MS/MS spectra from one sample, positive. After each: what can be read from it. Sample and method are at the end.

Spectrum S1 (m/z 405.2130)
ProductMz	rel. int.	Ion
84.0799	51	C5H10N+
86.0564	29
87.0968	19
101.1038	26
104.0539	21
110.0704	40	C5H8N3+
120.0793	42	C8H10N+
129.1022	98	C6H13N2O+
130.0483	45
147.0744	22
166.0933	22
174.0898	18	C11H12NO+
176.1220	22
181.0945	26
201.1271	20	C14H17O+
222.1259	25	C16H16N+
240.1309	89
272.0884	27	C13H12N4O3+•
294.1767	19
326.1822	22	C16H26N2O5+•
354.6694	22
405.2127	100	C20H29N4O5+ precursor
Annotation: Tentative composition C20H29N4O5+. A better scan would help confirm this. Confidence 0.79. It comes off at 129 s.

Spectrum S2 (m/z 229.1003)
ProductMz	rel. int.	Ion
125.0697	10	C6H9N2O+
181.0966	100	C9H13N2O2+
182.1007	9
229.0989	12	C10H17N2O2S+ precursor
Annotation: [M+H]+ of C10H16N2O2S; a weak lead is cyclo(methionylpropyl), CSCCC1NC(=O)C2CCCN2C1=O or something close to it. Confidence 0.60. It comes off at 130 s.
Structure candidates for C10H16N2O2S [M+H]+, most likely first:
cyclo(methionylpropyl), CSCCC1NC(=O)C2CCCN2C1=O 60%
other 40%

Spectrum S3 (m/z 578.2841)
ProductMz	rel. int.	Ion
110.0705	37	C5H8N3+
120.0466	44	C4H10NOS+
120.0808	21	C8H10N+
148.0426	31	C5H10NO2S+
155.0892	25	C9H15S+
185.0932	28	C11H11N3+•
217.1188	25	C9H17N2O4+
229.1549	100	C11H21N2O3+
235.1184	27
259.1328	16	C16H19O3+
266.1225	32
314.1722	97
331.1590	21	C13H23N4O6+
332.1271	36	C13H22N3O5S+
350.1383	68	C13H24N3O6S+
376.1890	40	C16H30N3O5S+
377.1949	19
419.7189	29
428.2132	16
575.2813	35
576.2986	55
578.2840	42	C24H44N5O9S+ precursor
Annotation: Likely formula C24H43N5O9S ([M+H]+, ion C24H44N5O9S+). Confidence 0.83. It comes off at 130 s.
Structure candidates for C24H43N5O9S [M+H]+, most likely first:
CC(C)CC(NC(=O)C1CCCN1C(=O)C(CCS(C)=O)NC(=O)C(NC(=O)C(N)C(C)O)C(C)O)C(=O)O (in silico) 7%
CCC(C)C(NC(=O)C1CCCN1C(=O)C(CCS(C)=O)NC(=O)C(NC(=O)C(N)C(C)O)C(C)O)C(=O)O (in silico) 3%
other 90%

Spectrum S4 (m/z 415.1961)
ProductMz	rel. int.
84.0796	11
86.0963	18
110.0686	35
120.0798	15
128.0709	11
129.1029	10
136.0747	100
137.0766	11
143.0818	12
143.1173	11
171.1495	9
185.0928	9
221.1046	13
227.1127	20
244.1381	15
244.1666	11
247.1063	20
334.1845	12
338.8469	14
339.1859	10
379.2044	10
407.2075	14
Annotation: By mass alone: 171.1495 C9H19N2O+, 129.1029 C6H13N2O+, 128.0709 C6H10NO2+, 120.0798 C8H10N+, 86.0963 C5H12N+, 84.0796 C5H10N+. Often a marker: 86.0963 (leucine or isoleucine immonium); isomers are possible. Formula: undetermined. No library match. It comes off at 131 s.

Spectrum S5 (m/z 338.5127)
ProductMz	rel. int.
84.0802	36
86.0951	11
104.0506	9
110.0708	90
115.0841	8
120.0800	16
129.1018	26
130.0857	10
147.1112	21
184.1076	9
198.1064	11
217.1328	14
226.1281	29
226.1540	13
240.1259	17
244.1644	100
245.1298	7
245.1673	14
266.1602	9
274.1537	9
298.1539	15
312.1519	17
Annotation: By mass alone: 120.0800 C8H10N+, 86.0951 C5H12N+, 84.0802 C5H10N+. Often a marker: 120.0800 (phenylalanine immonium), 84.0802 (lysine or pipecolate immonium); isomers are possible. Formula: undetermined. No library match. It comes off at 132 s.

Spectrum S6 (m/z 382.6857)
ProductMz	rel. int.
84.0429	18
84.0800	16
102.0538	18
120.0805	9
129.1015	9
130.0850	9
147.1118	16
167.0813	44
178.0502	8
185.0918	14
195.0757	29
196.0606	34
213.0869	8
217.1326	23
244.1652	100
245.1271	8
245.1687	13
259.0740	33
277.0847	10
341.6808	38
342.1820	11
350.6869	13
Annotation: By mass alone: 147.1118 C6H15N2O2+, 120.0805 C8H10N+, 102.0538 C4H8NO2+, 84.0800 C5H10N+. Often a marker: 84.0800 (lysine or pipecolate immonium); isomers are possible. Formula: undetermined. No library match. It comes off at 132 s.

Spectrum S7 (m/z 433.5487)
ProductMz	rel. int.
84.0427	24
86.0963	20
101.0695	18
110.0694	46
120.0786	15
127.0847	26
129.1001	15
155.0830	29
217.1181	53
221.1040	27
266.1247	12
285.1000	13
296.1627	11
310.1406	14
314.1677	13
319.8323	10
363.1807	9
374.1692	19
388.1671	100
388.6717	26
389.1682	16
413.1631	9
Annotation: By mass alone: 101.0695 C4H9N2O+, 86.0963 C5H12N+. Often a marker: 86.0963 (leucine or isoleucine immonium); isomers are possible. Formula: undetermined. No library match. It comes off at 133 s.

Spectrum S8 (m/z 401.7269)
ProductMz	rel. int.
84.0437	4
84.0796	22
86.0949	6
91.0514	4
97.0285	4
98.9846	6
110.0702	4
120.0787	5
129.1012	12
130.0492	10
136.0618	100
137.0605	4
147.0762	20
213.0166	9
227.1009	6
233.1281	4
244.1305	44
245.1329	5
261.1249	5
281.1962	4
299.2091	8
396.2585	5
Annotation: By mass alone: 130.0492 C5H8NO3+, 86.0949 C5H12N+, 84.0796 C5H10N+. Often a marker: 84.0796 (lysine or pipecolate immonium); isomers are possible. Formula: undetermined. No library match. It comes off at 133 s.

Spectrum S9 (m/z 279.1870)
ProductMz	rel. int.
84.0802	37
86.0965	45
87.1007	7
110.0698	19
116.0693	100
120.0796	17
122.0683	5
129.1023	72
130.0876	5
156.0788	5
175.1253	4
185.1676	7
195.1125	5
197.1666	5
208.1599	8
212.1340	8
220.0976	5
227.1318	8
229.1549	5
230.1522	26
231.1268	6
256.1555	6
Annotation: By mass alone: 129.1023 C6H13N2O+, 86.0965 C5H12N+, 84.0802 C5H10N+. Often a marker: 86.0965 (leucine or isoleucine immonium), 84.0802 (lysine or pipecolate immonium); isomers are possible. Formula: undetermined. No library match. It comes off at 133 s.

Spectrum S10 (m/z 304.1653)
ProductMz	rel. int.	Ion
84.0810	15	C5H10N+
86.0959	45	C5H12N+
117.0585	12
118.0636	20	C8H8N+
127.0864	12	C6H11N2O+
129.1017	19	C6H13N2O+
130.0647	26	C9H8N+
132.0806	65	C9H10N+
136.0737	11
142.0672	14
144.0809	52	C10H10N+
146.0603	60	C9H8NO+
159.0916	88	C10H11N2+
170.0607	18
187.0896	10
188.0688	100	C11H10NO2+
189.0771	21	C11H11NO2+•
205.0969	99	C11H13N2O2+
206.0999	12
287.1379	43	C16H19N2O3+
288.1400	15
304.1677	32	C16H22N3O3+ precursor
Annotation: [M+H]+ of C16H21N3O3; a weak lead is tryptophylvaline, CC(C)C(NC(=O)C(N)Cc1c[nH]c2ccccc12)C(=O)O or something close to it. Likely class: Carboxylic acids and derivatives. Confidence 0.55. It comes off at 134 s.
Structure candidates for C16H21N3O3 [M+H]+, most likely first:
tryptophylvaline, CC(C)C(NC(=O)C(N)Cc1c[nH]c2ccccc12)C(=O)O 55%
Val-trp, CC(C)C(N)C(=O)NC(Cc1c[nH]c2ccccc12)C(=O)O 11%
other 34%

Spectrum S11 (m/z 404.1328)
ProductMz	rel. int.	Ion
84.0428	8
84.0798	27	C5H10N+
86.0952	25	C5H12N+
91.0529	17	C7H7+
110.0699	10	C5H8N3+
119.0483	16
120.0808	14	C8H10N+
129.1013	32	C6H13N2O+
130.0497	11	C5H8NO3+
136.0712	100	C3H10N3O3+
137.0784	10
147.0445	9	C9H7O2+
147.0755	19	C5H11N2O3+
181.0978	15	C7H18O3P+
213.0184	10
227.1041	7
244.1293	45
245.1270	7
292.1248	8
388.6891	8
391.2004	7
404.1284	10	C14H23N5O7P+ precursor
Annotation: Likely formula C14H22N5O7P ([M+H]+, ion C14H23N5O7P+). Likely class: Purine nucleotides. A better scan would help confirm this. Confidence 0.89. It comes off at 134 s.

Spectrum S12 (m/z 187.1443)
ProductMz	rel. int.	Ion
84.0800	63	C5H10N+
85.0841	5
86.0950	100	C5H12N+
87.0973	3
101.1057	4	C5H13N2+
129.0992	16
132.0998	4
147.1111	11	C6H15N2O2+
170.0648	3
187.1456	10
Annotation: Likely formula C9H18N2O2 ([M+H]+, ion C9H19N2O2+). Likely class: Carboxylic acids and derivatives. Confidence 0.82. It comes off at 135 s.

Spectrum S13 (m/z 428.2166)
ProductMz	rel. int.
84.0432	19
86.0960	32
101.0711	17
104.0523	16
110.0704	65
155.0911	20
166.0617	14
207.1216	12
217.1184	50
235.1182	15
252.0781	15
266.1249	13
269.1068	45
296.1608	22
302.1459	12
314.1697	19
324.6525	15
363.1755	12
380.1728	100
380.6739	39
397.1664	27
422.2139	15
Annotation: By mass alone: 101.0711 C4H9N2O+, 86.0960 C5H12N+. Often a marker: 86.0960 (leucine or isoleucine immonium); isomers are possible. Formula: undetermined. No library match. It comes off at 135 s.

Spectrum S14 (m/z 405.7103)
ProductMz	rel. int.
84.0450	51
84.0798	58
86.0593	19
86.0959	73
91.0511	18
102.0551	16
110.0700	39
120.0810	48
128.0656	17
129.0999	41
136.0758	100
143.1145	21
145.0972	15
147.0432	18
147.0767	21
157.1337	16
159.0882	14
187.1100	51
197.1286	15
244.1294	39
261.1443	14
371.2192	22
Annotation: By mass alone: 157.1337 C8H17N2O+, 136.0758 C8H10NO+, 120.0810 C8H10N+, 102.0551 C4H8NO2+, 86.0959 C5H12N+, 86.0593 C4H8NO+, 84.0798 C5H10N+, 84.0450 C4H6NO+. Often a marker: 136.0758 (tyrosine immonium), 120.0810 (phenylalanine immonium), 86.0959 (leucine or isoleucine immonium); isomers are possible. Formula: undetermined. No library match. It comes off at 136 s.

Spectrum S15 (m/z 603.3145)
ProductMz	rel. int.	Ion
84.0792	6	C5H10N+
86.0591	9	C4H8NO+
86.0954	8	C5H12N+
127.0875	8
129.1012	7	C6H13N2O+
130.0470	8
136.0733	9
143.0809	11	C6H11N2O2+
147.0770	10	C5H11N2O3+
155.0819	9	C7H11N2O2+
169.1331	9	C9H17N2O+
171.0757	8	C7H11N2O3+
197.1295	11
227.1037	7	C11H11N6+
233.1307	8	C18H17+
244.1298	71
245.1357	8
261.1206	5
407.1948	9	C24H27N2O4+
504.2497	10	C27H32N6O4+•
516.2346	7
603.3137	100	C29H43N6O8+ precursor
Annotation: Likely formula C29H42N6O8 ([M+H]+, ion C29H43N6O8+). A better scan would help confirm this. Confidence 0.70. It comes off at 137 s.
Structure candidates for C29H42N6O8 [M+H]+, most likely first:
CC(C)C(N)C(=O)N1CCCC1C(=O)NC(Cc1ccc(O)cc1)C(=O)N1CCCC1C(=O)NC(CCC(N)=O)C(=O)O 24%
CC(C)C(NC(=O)C1CCCN1)C(=O)NC(Cc1ccc(O)cc1)C(=O)NC(CCC(N)=O)C(=O)N1CCCC1C(=O)O (in silico) 3%
other 73%

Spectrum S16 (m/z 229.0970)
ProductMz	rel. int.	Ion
115.0533	8	C9H7+
142.0629	7
168.0701	4
181.0963	3
182.0826	6
183.0911	100	C12H11N2+
184.0940	12
229.0968	81	C13H13N2O2+ precursor
Annotation: Likely CC1=NC(C(=O)O)Cc2c1[nH]c1ccccc21 (C13H12N2O2, [M+H]+). Confidence 0.72. It comes off at 138 s.
Structure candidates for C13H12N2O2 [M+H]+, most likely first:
CC1=NC(C(=O)O)Cc2c1[nH]c1ccccc21 72%
other 28%

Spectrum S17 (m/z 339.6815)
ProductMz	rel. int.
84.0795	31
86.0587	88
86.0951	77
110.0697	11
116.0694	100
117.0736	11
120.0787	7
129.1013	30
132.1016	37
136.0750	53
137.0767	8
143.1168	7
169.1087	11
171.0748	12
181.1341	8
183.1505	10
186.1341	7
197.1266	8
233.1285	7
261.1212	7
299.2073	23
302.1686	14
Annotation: By mass alone: 116.0694 C5H10NO2+, 86.0951 C5H12N+, 86.0587 C4H8NO+, 84.0795 C5H10N+. Often a marker: 86.0951 (leucine or isoleucine immonium), 84.0795 (lysine or pipecolate immonium); isomers are possible. Formula: undetermined. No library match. It comes off at 138 s.

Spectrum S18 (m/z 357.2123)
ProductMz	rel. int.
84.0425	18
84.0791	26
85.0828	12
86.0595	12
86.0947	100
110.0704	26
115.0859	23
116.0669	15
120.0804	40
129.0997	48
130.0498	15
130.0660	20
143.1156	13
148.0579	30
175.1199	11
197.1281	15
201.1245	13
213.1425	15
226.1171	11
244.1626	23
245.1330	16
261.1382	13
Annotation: Ion formula C16H29N4O5+; adduct and structure open. A better scan would help confirm this. It comes off at 139 s.

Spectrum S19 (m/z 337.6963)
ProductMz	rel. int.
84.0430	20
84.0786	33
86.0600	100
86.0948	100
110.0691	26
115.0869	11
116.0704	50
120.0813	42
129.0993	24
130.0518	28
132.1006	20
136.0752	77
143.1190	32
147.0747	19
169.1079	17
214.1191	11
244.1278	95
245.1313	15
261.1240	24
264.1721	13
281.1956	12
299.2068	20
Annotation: By mass alone: 120.0813 C8H10N+, 116.0704 C5H10NO2+, 115.0869 C5H11N2O+, 86.0600 C4H8NO+. Often a marker: 120.0813 (phenylalanine immonium); isomers are possible. Formula: undetermined. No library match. It comes off at 139 s.

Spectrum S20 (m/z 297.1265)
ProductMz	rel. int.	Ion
84.0409	13
84.0803	44	C5H10N+
86.0961	62	C5H12N+
91.0489	15	C2H7N2O2+
93.0422	14
104.0522	100	C4H10NS+
105.0549	18
115.0872	20	C5H11N2O+
120.0811	70	C8H10N+
129.0919	25
136.0744	28	C8H10NO+
156.0771	22
166.0844	42	C9H12NO2+
167.0573	12	C8H9NO3+•
167.0839	12
169.1329	28	C9H17N2O+
201.1245	45
226.1587	29
232.0920	15
233.1591	17
244.1664	30
249.1298	20
Annotation: Likely formula C14H20N2O3S ([M+H]+, ion C14H21N2O3S+). Likely class: Carboxylic acids and derivatives. A better scan would help confirm this. Confidence 0.89. It comes off at 140 s.

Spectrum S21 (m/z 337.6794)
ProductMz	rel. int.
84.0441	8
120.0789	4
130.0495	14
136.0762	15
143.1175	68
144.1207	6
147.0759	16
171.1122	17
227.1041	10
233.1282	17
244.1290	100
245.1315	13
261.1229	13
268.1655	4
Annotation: By mass alone: 136.0762 C8H10NO+, 130.0495 C5H8NO3+, 84.0441 C4H6NO+. Formula: undetermined. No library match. It comes off at 140 s.

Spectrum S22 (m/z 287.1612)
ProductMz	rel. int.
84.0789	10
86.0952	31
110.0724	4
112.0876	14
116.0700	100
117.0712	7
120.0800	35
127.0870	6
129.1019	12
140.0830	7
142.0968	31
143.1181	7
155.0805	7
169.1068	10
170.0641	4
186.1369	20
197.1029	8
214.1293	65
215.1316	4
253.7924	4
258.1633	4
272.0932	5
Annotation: By mass alone: 143.1181 C7H15N2O+, 127.0870 C6H11N2O+, 120.0800 C8H10N+, 116.0700 C5H10NO2+, 86.0952 C5H12N+. Often a marker: 120.0800 (phenylalanine immonium), 86.0952 (leucine or isoleucine immonium); isomers are possible. Formula: undetermined. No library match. It comes off at 141 s.

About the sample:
Source given for the study: Homo sapiens
Acquired on: maXis
Method: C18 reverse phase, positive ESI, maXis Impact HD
Setting: anaerobic
Medium: reinforced clostridial medium
Strain: Bacteroides sp. D20
Material: culture supernatant
Extract: SPE, 100% methanol elution
Data set: HMP cultures full set
